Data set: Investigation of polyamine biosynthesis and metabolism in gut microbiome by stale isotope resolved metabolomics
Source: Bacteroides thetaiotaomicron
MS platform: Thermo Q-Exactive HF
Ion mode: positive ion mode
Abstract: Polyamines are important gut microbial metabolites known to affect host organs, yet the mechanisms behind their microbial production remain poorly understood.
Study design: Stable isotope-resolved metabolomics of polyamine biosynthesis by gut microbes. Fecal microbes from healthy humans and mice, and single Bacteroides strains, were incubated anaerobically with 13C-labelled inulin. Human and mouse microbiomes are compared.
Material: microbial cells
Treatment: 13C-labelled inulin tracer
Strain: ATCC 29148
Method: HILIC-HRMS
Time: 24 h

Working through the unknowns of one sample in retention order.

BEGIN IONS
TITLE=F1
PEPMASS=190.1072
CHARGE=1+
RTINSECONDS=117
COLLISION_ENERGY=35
55.932 4
55.948 4
56.052 5
65.098 4
70.066 4 C4H8N+
84.081 6 C5H10N+
98.060 40 C5H8NO+
116.071 100 C5H10NO2+
145.049 5 C6H9O4+
149.023 19
167.055 5
173.132 8
184.808 4
190.107 36 C8H16NO4+ precursor
END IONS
Tentative composition C8H16NO4+. The call may need more than this one scan.

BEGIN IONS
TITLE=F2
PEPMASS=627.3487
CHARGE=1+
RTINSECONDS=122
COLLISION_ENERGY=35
70.066 69 C4H8N+
72.081 6 C4H10N+
86.097 11 C5H12N+
120.081 7 C8H10N+
127.087 20 C6H11N2O+
155.082 35 C7H11N2O2+
183.149 9 C10H19N2O+
217.134 25 C13H17N2O+
229.155 100 C11H21N2O3+
230.158 5
245.128 13 C14H17N2O2+
270.144 6
286.176 31 C13H24N3O4+
383.229 56 C18H31N4O5+
END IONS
[M+H]+ of C32H46N6O7; a weak lead is Isoleucine, L-prolyl-phenylalanyl-prolylglycyl-prolyl-, CCC(C)C(NC(=O)C1CCCN1C(=O)CNC(=O)C1CCCN1C(=O)C(Cc1ccccc1)NC(=O)C1CCCN1)C(=O)O or something close to it. Likely class: Polypeptides.
Possible structures for C32H46N6O7 [M+H]+ (probability): Isoleucine, L-prolyl-phenylalanyl-prolylglycyl-prolyl-, CCC(C)C(NC(=O)C1CCCN1C(=O)CNC(=O)C1CCCN1C(=O)C(Cc1ccccc1)NC(=O)C1CCCN1)C(=O)O 70%; CC(C)CC(NC(=O)C1CCCN1C(=O)CNC(=O)C1CCCN1C(=O)C(Cc1ccccc1)NC(=O)C1CCCN1)C(=O)O (in silico) 3%; none of these 27%

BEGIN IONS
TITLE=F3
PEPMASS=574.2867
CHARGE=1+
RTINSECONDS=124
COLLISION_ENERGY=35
70.066 85 C4H8N+
72.081 6 C4H10N+
74.061 12 C3H8NO+
84.081 6 C5H10N+
86.097 11 C5H12N+
119.086 6 C9H11+
120.081 8 C8H10N+
123.117 7 C9H15+
159.065 15 C7H11O4+
169.133 10 C9H17N2O+
215.139 100 C10H19N2O3+
216.123 16 C10H18NO4+
244.129 5 C10H18N3O4+
360.166 11
END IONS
C28H40N5O8+; most likely C28H39N5O8 as [M+H]+. No structure assigned.
Possible structures for C28H39N5O8 [M+H]+ (probability): CC(C)C(NC(=O)C1CCCN1C(=O)C(NC(=O)C(Cc1ccccc1)NC(=O)C1CCC(=O)N1)C(C)O)C(=O)O (in silico) 12%; none of these 88%

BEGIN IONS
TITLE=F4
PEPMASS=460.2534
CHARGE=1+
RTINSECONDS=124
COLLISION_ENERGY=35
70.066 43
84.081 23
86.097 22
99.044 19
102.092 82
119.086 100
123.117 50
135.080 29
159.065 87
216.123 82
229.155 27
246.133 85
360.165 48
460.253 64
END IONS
Ranked ion formulas (unconfirmed): C22H38NO9+ 0.89. If C22H38NO9+: fragments: 360.165 C16H26NO8+, 246.133 C11H20NO5+, 216.123 C10H18NO4+, 159.065 C7H11O4+, 135.080 C9H11O+, 123.117 C9H15+, 119.086 C9H11+, 99.044 C5H7O2+.

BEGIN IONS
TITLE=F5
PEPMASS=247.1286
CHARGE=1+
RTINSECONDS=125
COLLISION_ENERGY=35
70.066 28 C4H8N+
72.081 50 C4H10N+
86.097 100 C5H12N+
87.100 15
104.053 11
116.071 18 C5H10NO2+
118.086 14 C5H12NO2+
129.102 21 C6H13N2O+
132.102 18 C6H14NO2+
143.118 13 C7H15N2O+
147.076 13 C5H11N2O3+
183.113 22 C9H15N2O2+
201.123 17 C9H17N2O3+
229.118 12 C10H17N2O4+
END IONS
[M+H]+ of C10H18N2O5; a weak lead is H-glu-val-oh, CC(C)C(NC(=O)C(N)CCC(=O)O)C(=O)O or something close to it. Likely class: Carboxylic acids and derivatives.
Possible structures for C10H18N2O5 [M+H]+ (probability): H-glu-val-oh, CC(C)C(NC(=O)C(N)CCC(=O)O)C(=O)O 42%; gamma-glutamylvaline, CC(C)C(NC(=O)CCC(N)C(=O)O)C(=O)O 11%; none of these 47%

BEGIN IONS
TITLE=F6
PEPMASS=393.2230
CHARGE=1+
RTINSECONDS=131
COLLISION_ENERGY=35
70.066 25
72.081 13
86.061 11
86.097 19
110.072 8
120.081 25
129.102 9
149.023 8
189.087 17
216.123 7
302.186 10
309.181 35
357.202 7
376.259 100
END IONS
Small ions: 129.102 C6H13N2O+, 120.081 C8H10N+, 110.072 C5H8N3+, 86.097 C5H12N+, 86.061 C4H8NO+, 72.081 C4H10N+, 70.066 C4H8N+. Possible markers: 120.081 (phenylalanine immonium), 86.097 (leucine or isoleucine immonium), 70.066 (proline immonium).

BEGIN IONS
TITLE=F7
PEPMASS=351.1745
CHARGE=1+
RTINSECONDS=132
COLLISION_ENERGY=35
70.066 51 C4H8N+
72.081 15 C4H10N+
86.097 31 C5H12N+
110.071 16
116.071 14 C5H10NO2+
120.081 28 C8H10N+
143.118 14 C7H15N2O+
150.091 13 C9H12NO+
189.123 14 C8H17N2O3+
216.123 11 C10H18NO4+
221.128 12 C12H17N2O2+
267.134 100 C13H19N2O4+
297.144 18 C14H21N2O5+
315.155 26 C14H23N2O6+
END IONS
C14H27N2O8+; most likely C14H26N2O8 as [M+H]+. No structure assigned.

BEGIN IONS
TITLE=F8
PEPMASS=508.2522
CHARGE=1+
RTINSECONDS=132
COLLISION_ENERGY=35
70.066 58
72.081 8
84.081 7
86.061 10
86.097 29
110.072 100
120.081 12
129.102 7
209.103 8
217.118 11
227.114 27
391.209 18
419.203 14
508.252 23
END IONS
Small ions: 129.102 C6H13N2O+, 120.081 C8H10N+, 110.072 C5H8N3+, 86.097 C5H12N+, 86.061 C4H8NO+, 84.081 C5H10N+, 72.081 C4H10N+, 70.066 C4H8N+. Possible markers: 110.072 (histidine immonium), 86.097 (leucine or isoleucine immonium), 70.066 (proline immonium).
